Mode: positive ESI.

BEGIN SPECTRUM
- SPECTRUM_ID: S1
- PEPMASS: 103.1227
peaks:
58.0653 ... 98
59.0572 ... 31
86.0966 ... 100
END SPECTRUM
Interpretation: Likely formula C5H14N2 ([M+H]+, ion C5H15N2+). Likely class: Organonitrogen compounds. Observed at 874 s. Collision energy 50.
Peak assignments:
  m/z 58.0653 C3H8N+
  m/z 86.0966 C5H12N+
Chance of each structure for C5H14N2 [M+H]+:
  2-methylbutane-1,1-diamine, CCC(C)C(N)N, p=18%
  Dimethylaminopropylamine, CN(C)CCCN, p=16%
  (2-amino-2-methylpropyl)-methanidylazanium, [CH2-][NH2+]CC(C)(C)N, p=14%
  N-Isopropylethylenediamine, CC(C)NCCN, p=12%
  other, p=40%

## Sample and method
Instrument: Thermo Orbitrap Exploris 240
Run type: blank
Dataset: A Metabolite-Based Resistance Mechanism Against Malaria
